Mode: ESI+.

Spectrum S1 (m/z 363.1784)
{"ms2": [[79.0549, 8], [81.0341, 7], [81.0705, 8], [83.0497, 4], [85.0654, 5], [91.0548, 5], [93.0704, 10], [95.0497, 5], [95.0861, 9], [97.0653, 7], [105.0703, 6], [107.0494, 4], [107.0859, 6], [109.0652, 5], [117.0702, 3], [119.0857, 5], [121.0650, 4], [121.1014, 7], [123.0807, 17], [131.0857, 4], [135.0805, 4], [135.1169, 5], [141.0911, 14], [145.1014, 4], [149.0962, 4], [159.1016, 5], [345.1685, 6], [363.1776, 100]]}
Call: Losses from the precursor: H2O to 345.1685. Fragments with one fitting formula: 159.1016 C8H15O3+, 149.0962 C10H13O+, 141.0911 C8H13O2+, 135.1169 C10H15+, 135.0805 C9H11O+, 121.0650 C8H9O+, 119.0857 C9H11+, 117.0702 C9H9+, 109.0652 C7H9O+, 107.0859 C8H11+, 107.0494 C7H7O+, 105.0703 C8H9+, 97.0653 C6H9O+, 95.0861 C7H11+, 95.0497 C6H7O+, 93.0704 C7H9+, 91.0548 C7H7+, 83.0497 C5H7O+, 81.0341 C5H5O+. Possible markers: 91.0548 (benzyl or tropylium). No confident formula. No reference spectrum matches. Observed at 5.8 min.

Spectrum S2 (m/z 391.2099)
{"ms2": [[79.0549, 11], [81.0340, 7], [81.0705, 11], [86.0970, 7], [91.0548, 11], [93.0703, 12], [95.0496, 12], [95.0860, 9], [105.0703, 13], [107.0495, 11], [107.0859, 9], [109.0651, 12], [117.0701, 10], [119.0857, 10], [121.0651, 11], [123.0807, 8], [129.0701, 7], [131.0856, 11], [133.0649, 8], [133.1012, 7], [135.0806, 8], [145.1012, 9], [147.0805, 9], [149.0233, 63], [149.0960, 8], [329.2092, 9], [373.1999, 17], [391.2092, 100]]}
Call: Losses from the precursor: H2O to 373.1999. Fragments with one fitting formula: 149.0960 C10H13O+, 135.0806 C9H11O+, 129.0701 C10H9+, 121.0651 C8H9O+, 119.0857 C9H11+, 117.0701 C9H9+, 109.0651 C7H9O+, 107.0859 C8H11+, 107.0495 C7H7O+, 105.0703 C8H9+, 95.0860 C7H11+, 95.0496 C6H7O+, 93.0703 C7H9+, 91.0548 C7H7+, 86.0970 C5H12N+, 81.0705 C6H9+, 81.0340 C5H5O+, 79.0549 C6H7+. Possible markers: 91.0548 (benzyl or tropylium). No confident formula. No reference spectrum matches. Observed at 6.0 min.

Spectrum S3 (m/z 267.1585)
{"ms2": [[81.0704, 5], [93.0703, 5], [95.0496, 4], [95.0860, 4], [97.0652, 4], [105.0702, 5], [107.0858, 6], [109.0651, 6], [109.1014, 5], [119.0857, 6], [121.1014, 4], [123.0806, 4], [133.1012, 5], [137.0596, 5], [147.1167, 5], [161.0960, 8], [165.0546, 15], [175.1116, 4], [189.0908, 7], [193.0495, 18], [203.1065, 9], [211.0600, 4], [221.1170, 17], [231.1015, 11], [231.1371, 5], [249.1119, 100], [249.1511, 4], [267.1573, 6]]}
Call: Composition C15H23O4+; not identified further. Much of the strong signal is not assigned to this ion. Observed at 6.1 min.

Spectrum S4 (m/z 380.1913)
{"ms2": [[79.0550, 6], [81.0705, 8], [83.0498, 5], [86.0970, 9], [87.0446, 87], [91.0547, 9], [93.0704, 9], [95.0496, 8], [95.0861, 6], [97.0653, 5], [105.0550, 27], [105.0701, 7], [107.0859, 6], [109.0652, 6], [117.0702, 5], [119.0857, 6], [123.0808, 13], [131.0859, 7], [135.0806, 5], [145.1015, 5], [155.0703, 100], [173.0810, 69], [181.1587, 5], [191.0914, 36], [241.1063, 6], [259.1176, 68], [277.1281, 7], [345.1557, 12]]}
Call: [M+NH4]+ of C16H26O9; best candidate, uncertain: CC(O)CC(=O)OC(C)CC(=O)OC(C)CC(=O)OC(C)CC(=O)O. Likely class: Carboxylic acids and derivatives. Observed at 6.2 min.
Peaks:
m/z 79.0550 C6H7+
m/z 81.0705 C6H9+
m/z 83.0498 C5H7O+
m/z 87.0446 C4H7O2+
m/z 91.0547 C7H7+
m/z 93.0704 C7H9+
m/z 95.0496 C6H7O+
m/z 95.0861 C7H11+
m/z 97.0653 C6H9O+
m/z 105.0550 C4H9O3+
m/z 105.0701 C8H9+
m/z 107.0859 C8H11+
m/z 109.0652 C7H9O+
m/z 117.0702 C9H9+
m/z 119.0857 C9H11+
m/z 135.0806 C9H11O+
m/z 155.0703 C8H11O3+
m/z 173.0810 C8H13O4+
m/z 181.1587 C12H21O+
m/z 191.0914 C8H15O5+
m/z 259.1176 C12H19O6+
m/z 277.1281 C12H21O7+
m/z 345.1557 C16H25O8+ (H2O + NH3 lost)
Structure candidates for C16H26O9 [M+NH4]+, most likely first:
67% CC(O)CC(=O)OC(C)CC(=O)OC(C)CC(=O)OC(C)CC(=O)O
33% something else

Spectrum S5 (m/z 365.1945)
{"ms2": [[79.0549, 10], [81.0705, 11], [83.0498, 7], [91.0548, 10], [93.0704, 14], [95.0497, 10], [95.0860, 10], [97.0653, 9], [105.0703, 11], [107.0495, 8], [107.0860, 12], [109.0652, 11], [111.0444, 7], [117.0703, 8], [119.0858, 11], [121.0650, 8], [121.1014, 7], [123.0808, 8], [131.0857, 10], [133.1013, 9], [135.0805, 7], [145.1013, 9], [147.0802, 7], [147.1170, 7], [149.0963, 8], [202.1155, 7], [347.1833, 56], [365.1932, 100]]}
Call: Fragments with one fitting formula: 149.0963 C10H13O+, 147.1170 C11H15+, 147.0802 C10H11O+, 135.0805 C9H11O+, 121.0650 C8H9O+, 119.0858 C9H11+, 117.0703 C9H9+, 111.0444 C6H7O2+, 109.0652 C7H9O+, 107.0860 C8H11+, 107.0495 C7H7O+, 105.0703 C8H9+, 97.0653 C6H9O+, 95.0860 C7H11+, 95.0497 C6H7O+, 93.0704 C7H9+, 91.0548 C7H7+. Possible markers: 91.0548 (benzyl or tropylium). No confident formula. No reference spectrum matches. Observed at 6.5 min.

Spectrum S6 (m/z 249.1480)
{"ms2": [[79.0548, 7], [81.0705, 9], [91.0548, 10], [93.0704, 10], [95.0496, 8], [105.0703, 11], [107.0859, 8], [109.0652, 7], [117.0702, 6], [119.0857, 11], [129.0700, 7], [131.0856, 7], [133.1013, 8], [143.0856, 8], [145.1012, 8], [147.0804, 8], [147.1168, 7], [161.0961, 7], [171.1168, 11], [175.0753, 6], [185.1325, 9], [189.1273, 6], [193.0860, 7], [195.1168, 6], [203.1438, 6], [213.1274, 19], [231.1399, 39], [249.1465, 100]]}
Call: Losses from the precursor: 2 H2O to 213.1274, C4H8 to 193.0860, C2H4O2 to 189.1273, CH2O2 + H2O to 185.1325. Fragments with one fitting formula: 171.1168 C13H15+, 147.1168 C11H15+, 143.0856 C11H11+, 129.0700 C10H9+, 119.0857 C9H11+, 117.0702 C9H9+, 109.0652 C7H9O+, 107.0859 C8H11+, 105.0703 C8H9+, 95.0496 C6H7O+, 93.0704 C7H9+, 91.0548 C7H7+, 81.0705 C6H9+, 79.0548 C6H7+. Possible markers: 91.0548 (benzyl or tropylium). No confident formula. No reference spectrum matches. Observed at 6.6 min.

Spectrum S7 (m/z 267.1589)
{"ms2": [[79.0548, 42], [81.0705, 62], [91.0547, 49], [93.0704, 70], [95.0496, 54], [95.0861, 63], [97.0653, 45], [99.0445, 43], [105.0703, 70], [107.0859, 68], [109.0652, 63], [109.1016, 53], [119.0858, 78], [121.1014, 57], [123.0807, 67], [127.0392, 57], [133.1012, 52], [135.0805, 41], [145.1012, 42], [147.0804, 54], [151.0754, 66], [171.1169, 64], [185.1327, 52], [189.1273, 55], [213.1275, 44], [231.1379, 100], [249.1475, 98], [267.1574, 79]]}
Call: Losses from the precursor: 2 H2O to 231.1379, 3 H2O to 213.1275. Fragments with one fitting formula: 135.0805 C9H11O+, 127.0392 C6H7O3+, 119.0858 C9H11+, 109.1016 C8H13+, 109.0652 C7H9O+, 107.0859 C8H11+, 105.0703 C8H9+, 99.0445 C5H7O2+, 97.0653 C6H9O+, 95.0861 C7H11+, 95.0496 C6H7O+, 93.0704 C7H9+, 91.0547 C7H7+, 81.0705 C6H9+, 79.0548 C6H7+. Possible markers: 91.0547 (benzyl or tropylium). No confident formula. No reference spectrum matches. Observed at 6.9 min.

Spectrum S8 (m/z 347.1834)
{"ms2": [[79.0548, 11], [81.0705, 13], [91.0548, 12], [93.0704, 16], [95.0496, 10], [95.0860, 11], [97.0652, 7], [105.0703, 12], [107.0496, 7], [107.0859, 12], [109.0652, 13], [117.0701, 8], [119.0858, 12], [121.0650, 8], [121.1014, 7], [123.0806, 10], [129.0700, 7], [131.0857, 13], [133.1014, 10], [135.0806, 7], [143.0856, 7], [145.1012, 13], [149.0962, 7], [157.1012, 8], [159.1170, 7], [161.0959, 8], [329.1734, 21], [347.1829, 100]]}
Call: Best ion formula, uncertain: C18H28NaO5+. This ion alone may not settle the call. Observed at 7.0 min.
Peaks:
m/z 79.0548 C6H7+
m/z 81.0705 C6H9+
m/z 91.0548 C7H7+
m/z 93.0704 C7H9+
m/z 95.0496 C6H7O+
m/z 95.0860 C7H11+
m/z 97.0652 C6H9O+
m/z 105.0703 C8H9+
m/z 107.0496 C7H7O+
m/z 107.0859 C8H11+
m/z 109.0652 C7H9O+
m/z 117.0701 C9H9+
m/z 119.0858 C9H11+
m/z 121.0650 C8H9O+
m/z 129.0700 C10H9+
m/z 135.0806 C9H11O+
m/z 143.0856 C11H11+
m/z 149.0962 C10H13O+
m/z 157.1012 C12H13+
m/z 159.1170 C12H15+
m/z 161.0959 C11H13O+
m/z 329.1734 C18H26NaO4+ (H2O lost)
m/z 347.1829 C18H28NaO5+ precursor

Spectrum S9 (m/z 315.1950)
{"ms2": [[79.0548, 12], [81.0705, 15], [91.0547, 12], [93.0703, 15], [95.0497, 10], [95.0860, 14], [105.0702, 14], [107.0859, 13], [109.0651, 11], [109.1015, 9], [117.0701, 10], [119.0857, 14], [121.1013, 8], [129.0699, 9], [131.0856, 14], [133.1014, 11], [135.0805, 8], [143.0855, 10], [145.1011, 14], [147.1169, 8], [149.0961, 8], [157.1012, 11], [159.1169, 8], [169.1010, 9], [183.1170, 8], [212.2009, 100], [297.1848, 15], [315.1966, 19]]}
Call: Composition C20H27O3+; not identified further. Observed at 7.1 min.
Peaks:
m/z 79.0548 C6H7+
m/z 81.0705 C6H9+
m/z 91.0547 C7H7+
m/z 93.0703 C7H9+
m/z 95.0497 C6H7O+
m/z 95.0860 C7H11+
m/z 105.0702 C8H9+
m/z 107.0859 C8H11+
m/z 109.0651 C7H9O+
m/z 109.1015 C8H13+
m/z 117.0701 C9H9+
m/z 119.0857 C9H11+
m/z 129.0699 C10H9+
m/z 135.0805 C9H11O+
m/z 143.0855 C11H11+
m/z 147.1169 C11H15+
m/z 149.0961 C10H13O+
m/z 157.1012 C12H13+
m/z 159.1169 C12H15+
m/z 169.1010 C13H13+
m/z 183.1170 C14H15+
m/z 297.1848 C20H25O2+ (H2O lost)
m/z 315.1966 C20H27O3+ precursor

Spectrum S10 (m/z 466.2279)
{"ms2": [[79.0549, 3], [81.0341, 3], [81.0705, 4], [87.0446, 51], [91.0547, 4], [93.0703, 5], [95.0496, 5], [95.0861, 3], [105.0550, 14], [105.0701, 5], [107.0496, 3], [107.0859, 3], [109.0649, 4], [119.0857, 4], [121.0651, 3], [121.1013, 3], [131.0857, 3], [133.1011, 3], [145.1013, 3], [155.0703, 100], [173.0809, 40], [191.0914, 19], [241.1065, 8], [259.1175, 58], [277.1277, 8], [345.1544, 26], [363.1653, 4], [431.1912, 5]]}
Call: [M+NH4]+ of C20H32O11, probably CC(O)CC(=O)OC(C)CC(=O)OC(C)CC(=O)OC(C)CC(=O)OC(C)CC(=O)O. Likely class: Carboxylic acids and derivatives. Observed at 7.2 min.
Peaks:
m/z 81.0705 C6H9+
m/z 87.0446 C4H7O2+
m/z 93.0703 C7H9+
m/z 95.0496 C6H7O+
m/z 105.0550 C4H9O3+
m/z 105.0701 C8H9+
m/z 155.0703 C8H11O3+
m/z 173.0809 C8H13O4+
m/z 191.0914 C8H15O5+
m/z 241.1065 C12H17O5+
m/z 259.1175 C12H19O6+
m/z 277.1277 C12H21O7+
m/z 345.1544 C16H25O8+
m/z 363.1653 C16H27O9+
m/z 431.1912 C20H31O10+ (H2O + NH3 lost)
Structure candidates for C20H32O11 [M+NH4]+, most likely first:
72% CC(O)CC(=O)OC(C)CC(=O)OC(C)CC(=O)OC(C)CC(=O)OC(C)CC(=O)O
28% something else

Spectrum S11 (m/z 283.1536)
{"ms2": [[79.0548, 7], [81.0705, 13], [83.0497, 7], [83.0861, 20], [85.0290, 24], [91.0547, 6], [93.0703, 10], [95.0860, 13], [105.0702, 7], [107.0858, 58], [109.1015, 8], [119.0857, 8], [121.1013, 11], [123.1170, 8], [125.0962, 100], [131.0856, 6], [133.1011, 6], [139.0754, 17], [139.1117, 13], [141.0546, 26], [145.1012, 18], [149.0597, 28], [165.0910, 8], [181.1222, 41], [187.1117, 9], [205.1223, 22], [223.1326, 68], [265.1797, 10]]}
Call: C15H23O5+; most likely C15H22O5 as [M+H]+. No structure assigned. Observed at 8.0 min.
Peaks:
m/z 79.0548 C6H7+
m/z 81.0705 C6H9+
m/z 83.0497 C5H7O+
m/z 83.0861 C6H11+
m/z 85.0290 C4H5O2+
m/z 91.0547 C7H7+
m/z 93.0703 C7H9+
m/z 95.0860 C7H11+
m/z 105.0702 C8H9+
m/z 107.0858 C8H11+
m/z 109.1015 C8H13+
m/z 119.0857 C9H11+
m/z 123.1170 C9H15+
m/z 125.0962 C8H13O+
m/z 139.0754 C8H11O2+
m/z 139.1117 C9H15O+
m/z 141.0546 C7H9O3+
m/z 149.0597 C9H9O2+
m/z 165.0910 C10H13O2+
m/z 181.1222 C11H17O2+
m/z 187.1117 C13H15O+ (C2H8O4 lost)
m/z 205.1223 C13H17O2+ (C2H6O3 lost)
m/z 223.1326 C13H19O3+ (C2H4O2 lost)

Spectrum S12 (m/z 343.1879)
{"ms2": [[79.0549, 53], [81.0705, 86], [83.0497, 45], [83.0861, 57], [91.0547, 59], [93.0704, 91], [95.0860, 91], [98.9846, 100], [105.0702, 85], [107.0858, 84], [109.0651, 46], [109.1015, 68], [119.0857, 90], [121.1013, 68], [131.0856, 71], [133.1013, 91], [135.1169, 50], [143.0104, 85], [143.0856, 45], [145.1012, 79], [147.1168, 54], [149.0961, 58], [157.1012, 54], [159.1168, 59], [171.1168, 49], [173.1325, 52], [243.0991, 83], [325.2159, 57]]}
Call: Best ion formula, uncertain: C14H32O7P+. A better scan would help confirm this. Observed at 8.1 min.
Peaks:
m/z 79.0549 C6H7+
m/z 81.0705 C6H9+
m/z 83.0497 C5H7O+
m/z 83.0861 C6H11+
m/z 91.0547 C7H7+
m/z 93.0704 C7H9+
m/z 95.0860 C7H11+
m/z 98.9846 H4O4P+
m/z 105.0702 C8H9+
m/z 107.0858 C8H11+
m/z 109.0651 C7H9O+
m/z 109.1015 C8H13+
m/z 119.0857 C9H11+
m/z 135.1169 C10H15+
m/z 143.0104 C2H8O5P+
m/z 143.0856 C11H11+
m/z 147.1168 C11H15+
m/z 149.0961 C10H13O+
m/z 157.1012 C12H13+
m/z 159.1168 C12H15+
m/z 171.1168 C13H15+
m/z 173.1325 C13H17+
m/z 243.0991 C8H20O6P+
Structure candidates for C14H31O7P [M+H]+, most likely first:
28% bis(2-butoxyethyl) 2-hydroxyethyl phosphate, CCCCOCCOP(=O)(OCCO)OCCOCCCC
72% something else

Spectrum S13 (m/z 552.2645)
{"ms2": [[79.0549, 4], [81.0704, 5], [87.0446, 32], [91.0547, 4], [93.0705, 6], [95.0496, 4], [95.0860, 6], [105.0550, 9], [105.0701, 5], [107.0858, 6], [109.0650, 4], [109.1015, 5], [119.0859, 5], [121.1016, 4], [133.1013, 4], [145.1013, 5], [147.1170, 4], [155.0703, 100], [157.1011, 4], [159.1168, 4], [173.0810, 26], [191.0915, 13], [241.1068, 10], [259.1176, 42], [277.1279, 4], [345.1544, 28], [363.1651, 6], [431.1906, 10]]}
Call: [M+NH4]+ of C24H38O13, probably CC(O)CC(=O)OC(C)CC(=O)OC(C)CC(=O)OC(C)CC(=O)OC(C)CC(=O)OC(C)CC(=O)O. Likely class: Carboxylic acids and derivatives. Observed at 8.1 min.
Peaks:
m/z 81.0704 C6H9+
m/z 87.0446 C4H7O2+
m/z 91.0547 C7H7+
m/z 93.0705 C7H9+
m/z 95.0496 C6H7O+
m/z 95.0860 C7H11+
m/z 105.0550 C4H9O3+
m/z 105.0701 C8H9+
m/z 107.0858 C8H11+
m/z 109.0650 C7H9O+
m/z 109.1015 C8H13+
m/z 119.0859 C9H11+
m/z 147.1170 C11H15+
m/z 155.0703 C8H11O3+
m/z 159.1168 C12H15+
m/z 173.0810 C8H13O4+
m/z 191.0915 C8H15O5+
m/z 241.1068 C12H17O5+
m/z 259.1176 C12H19O6+
m/z 277.1279 C12H21O7+
m/z 345.1544 C16H25O8+
m/z 363.1651 C16H27O9+
m/z 431.1906 C20H31O10+
Structure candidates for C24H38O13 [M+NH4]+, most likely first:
73% CC(O)CC(=O)OC(C)CC(=O)OC(C)CC(=O)OC(C)CC(=O)OC(C)CC(=O)OC(C)CC(=O)O
27% something else

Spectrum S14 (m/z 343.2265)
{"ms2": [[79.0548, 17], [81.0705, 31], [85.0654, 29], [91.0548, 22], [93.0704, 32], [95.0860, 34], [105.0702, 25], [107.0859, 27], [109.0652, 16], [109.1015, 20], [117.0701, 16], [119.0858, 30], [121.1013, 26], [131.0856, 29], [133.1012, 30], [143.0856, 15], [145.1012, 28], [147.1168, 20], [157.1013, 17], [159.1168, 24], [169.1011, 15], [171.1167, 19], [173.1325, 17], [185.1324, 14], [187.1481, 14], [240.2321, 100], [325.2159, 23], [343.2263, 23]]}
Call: [M+H-H2O]+ of C22H32O4, probably Iloprost, CC#CCC(C)C(O)C=CC1C(O)CC2CC(=CCCCC(=O)O)CC21. Observed at 8.8 min.
Peaks:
m/z 79.0548 C6H7+
m/z 81.0705 C6H9+ from *C(C)CC#CC
m/z 85.0654 C5H9O+
m/z 91.0548 C7H7+
m/z 93.0704 C7H9+
m/z 95.0860 C7H11+
m/z 105.0702 C8H9+
m/z 107.0859 C8H11+
m/z 109.0652 C7H9O+
m/z 109.1015 C8H13+
m/z 117.0701 C9H9+
m/z 119.0858 C9H11+
m/z 143.0856 C11H11+
m/z 147.1168 C11H15+
m/z 157.1013 C12H13+
m/z 159.1168 C12H15+
m/z 169.1011 C13H13+
m/z 171.1167 C13H15+
m/z 173.1325 C13H17+
m/z 185.1324 C14H17+
m/z 187.1481 C14H19+
m/z 325.2159 C22H29O2+ (H2O lost)
m/z 343.2263 C22H31O3+ precursor
Structure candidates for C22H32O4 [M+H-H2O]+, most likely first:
78% Iloprost, CC#CCC(C)C(O)C=CC1C(O)CC2CC(=CCCCC(=O)O)CC21
22% something else

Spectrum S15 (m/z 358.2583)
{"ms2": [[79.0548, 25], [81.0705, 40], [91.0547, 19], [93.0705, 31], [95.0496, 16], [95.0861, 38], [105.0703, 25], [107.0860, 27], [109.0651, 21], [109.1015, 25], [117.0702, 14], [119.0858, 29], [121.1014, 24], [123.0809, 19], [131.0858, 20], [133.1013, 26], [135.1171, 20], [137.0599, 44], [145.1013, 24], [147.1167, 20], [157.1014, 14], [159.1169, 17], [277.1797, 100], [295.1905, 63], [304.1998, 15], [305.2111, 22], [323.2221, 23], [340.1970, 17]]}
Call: C19H36NO5+; most likely C19H32O5 as [M+NH4]+. No structure assigned. Observed at 8.8 min.
Peaks:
m/z 79.0548 C6H7+
m/z 81.0705 C6H9+
m/z 91.0547 C7H7+
m/z 93.0705 C7H9+
m/z 95.0496 C6H7O+
m/z 95.0861 C7H11+
m/z 105.0703 C8H9+
m/z 107.0860 C8H11+
m/z 109.0651 C7H9O+
m/z 109.1015 C8H13+
m/z 117.0702 C9H9+
m/z 119.0858 C9H11+
m/z 135.1171 C10H15+
m/z 137.0599 C8H9O2+
m/z 147.1167 C11H15+
m/z 157.1014 C12H13+
m/z 159.1169 C12H15+
m/z 277.1797 C17H25O3+ (C2H11NO2 lost)
m/z 295.1905 C17H27O4+ (C2H9NO lost)
m/z 305.2111 C19H29O3+ (2 H2O + NH3 lost)
m/z 323.2221 C19H31O4+ (H2O + NH3 lost)

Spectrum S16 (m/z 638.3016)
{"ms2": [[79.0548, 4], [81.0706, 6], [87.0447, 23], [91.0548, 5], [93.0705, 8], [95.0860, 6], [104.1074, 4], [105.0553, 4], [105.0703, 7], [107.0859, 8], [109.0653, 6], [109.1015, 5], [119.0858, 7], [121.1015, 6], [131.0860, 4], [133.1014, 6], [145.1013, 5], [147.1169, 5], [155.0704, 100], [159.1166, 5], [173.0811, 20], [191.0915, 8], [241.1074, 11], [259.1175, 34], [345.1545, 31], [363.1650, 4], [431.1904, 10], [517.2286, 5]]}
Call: [M+NH4]+ of C28H44O15, probably CC(O)CC(=O)OC(C)CC(=O)OC(C)CC(=O)OC(C)CC(=O)OC(C)CC(=O)OC(C)CC(=O)OC(C)CC(=O)O. Likely class: Carboxylic acids and derivatives. Observed at 8.9 min.
Peaks:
m/z 79.0548 C6H7+
m/z 81.0706 C6H9+
m/z 87.0447 C4H7O2+
m/z 91.0548 C7H7+
m/z 93.0705 C7H9+
m/z 95.0860 C7H11+
m/z 105.0553 C4H9O3+
m/z 105.0703 C8H9+
m/z 107.0859 C8H11+
m/z 109.0653 C7H9O+
m/z 109.1015 C8H13+
m/z 119.0858 C9H11+
m/z 147.1169 C11H15+
m/z 155.0704 C8H11O3+
m/z 159.1166 C12H15+
m/z 173.0811 C8H13O4+
m/z 191.0915 C8H15O5+
m/z 241.1074 C12H17O5+
m/z 259.1175 C12H19O6+
m/z 345.1545 C16H25O8+
m/z 363.1650 C16H27O9+
m/z 517.2286 C24H37O12+
Structure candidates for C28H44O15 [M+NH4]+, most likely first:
72% CC(O)CC(=O)OC(C)CC(=O)OC(C)CC(=O)OC(C)CC(=O)OC(C)CC(=O)OC(C)CC(=O)OC(C)CC(=O)O
28% something else

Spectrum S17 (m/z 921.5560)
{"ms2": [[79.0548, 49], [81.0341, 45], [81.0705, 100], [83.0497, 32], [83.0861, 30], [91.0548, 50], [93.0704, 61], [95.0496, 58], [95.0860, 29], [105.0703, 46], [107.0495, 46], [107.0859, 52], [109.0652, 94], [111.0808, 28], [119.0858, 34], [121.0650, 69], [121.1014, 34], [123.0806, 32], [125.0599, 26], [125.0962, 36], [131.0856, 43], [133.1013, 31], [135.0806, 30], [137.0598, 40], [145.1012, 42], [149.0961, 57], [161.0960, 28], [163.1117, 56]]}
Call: Best ion formula, uncertain: C50H81O15+. Observed at 8.9 min.
Peaks:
m/z 79.0548 C6H7+
m/z 81.0341 C5H5O+
m/z 81.0705 C6H9+
m/z 83.0497 C5H7O+
m/z 83.0861 C6H11+
m/z 91.0548 C7H7+
m/z 93.0704 C7H9+
m/z 95.0496 C6H7O+
m/z 95.0860 C7H11+
m/z 105.0703 C8H9+
m/z 107.0495 C7H7O+
m/z 107.0859 C8H11+
m/z 109.0652 C7H9O+
m/z 111.0808 C7H11O+
m/z 119.0858 C9H11+
m/z 121.0650 C8H9O+
m/z 125.0599 C7H9O2+
m/z 125.0962 C8H13O+
m/z 135.0806 C9H11O+
m/z 137.0598 C8H9O2+
m/z 149.0961 C10H13O+
m/z 161.0960 C11H13O+
m/z 163.1117 C11H15O+

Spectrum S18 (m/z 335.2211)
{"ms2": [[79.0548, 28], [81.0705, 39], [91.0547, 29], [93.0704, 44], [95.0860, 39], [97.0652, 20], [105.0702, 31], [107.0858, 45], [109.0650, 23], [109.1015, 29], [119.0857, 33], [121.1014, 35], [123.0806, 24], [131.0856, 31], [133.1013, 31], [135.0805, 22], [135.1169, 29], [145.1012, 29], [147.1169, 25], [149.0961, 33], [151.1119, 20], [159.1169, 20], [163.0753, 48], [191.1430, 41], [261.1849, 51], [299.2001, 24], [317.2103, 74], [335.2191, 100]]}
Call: Losses from the precursor: H2O to 317.2103, 2 H2O to 299.2001. Fragments with one fitting formula: 159.1169 C12H15+, 151.1119 C10H15O+, 149.0961 C10H13O+, 147.1169 C11H15+, 135.1169 C10H15+, 135.0805 C9H11O+, 119.0857 C9H11+, 109.1015 C8H13+, 109.0650 C7H9O+, 107.0858 C8H11+, 105.0702 C8H9+, 97.0652 C6H9O+, 95.0860 C7H11+, 93.0704 C7H9+, 91.0547 C7H7+, 81.0705 C6H9+, 79.0548 C6H7+. Possible markers: 91.0547 (benzyl or tropylium). No confident formula. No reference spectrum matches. Observed at 9.7 min.

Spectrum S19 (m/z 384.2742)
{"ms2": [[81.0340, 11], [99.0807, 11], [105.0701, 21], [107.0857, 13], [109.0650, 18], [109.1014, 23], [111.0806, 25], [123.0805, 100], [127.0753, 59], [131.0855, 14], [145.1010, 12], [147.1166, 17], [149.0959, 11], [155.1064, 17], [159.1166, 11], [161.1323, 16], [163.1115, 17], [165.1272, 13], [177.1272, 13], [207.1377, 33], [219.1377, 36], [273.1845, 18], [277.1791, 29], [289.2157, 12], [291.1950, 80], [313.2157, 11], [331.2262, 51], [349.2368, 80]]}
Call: C21H38NO5+; most likely C21H34O5 as [M+NH4]+. No structure assigned. Observed at 9.9 min.
Peaks:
m/z 81.0340 C5H5O+
m/z 99.0807 C6H11O+
m/z 105.0701 C8H9+
m/z 107.0857 C8H11+
m/z 109.0650 C7H9O+
m/z 109.1014 C8H13+
m/z 111.0806 C7H11O+
m/z 127.0753 C7H11O2+
m/z 147.1166 C11H15+
m/z 149.0959 C10H13O+
m/z 155.1064 C9H15O2+
m/z 159.1166 C12H15+
m/z 161.1323 C12H17+
m/z 163.1115 C11H15O+
m/z 165.1272 C11H17O+
m/z 177.1272 C12H17O+
m/z 207.1377 C13H19O2+
m/z 273.1845 C18H25O2+
m/z 289.2157 C19H29O2+ (C2H9NO3 lost)
m/z 291.1950 C18H27O3+ (C3H11NO2 lost)
m/z 313.2157 C21H29O2+ (H9NO3 lost)
m/z 331.2262 C21H31O3+ (2 H2O + NH3 lost)
m/z 349.2368 C21H33O4+ (H2O + NH3 lost)

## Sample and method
Source given for the study: environmental samples
Acquired on: Q Exactive
Sample: extract: PPL solid-phase extraction; method: positive mode; material: seawater dissolved organic matter; setting: sea foam
Dataset: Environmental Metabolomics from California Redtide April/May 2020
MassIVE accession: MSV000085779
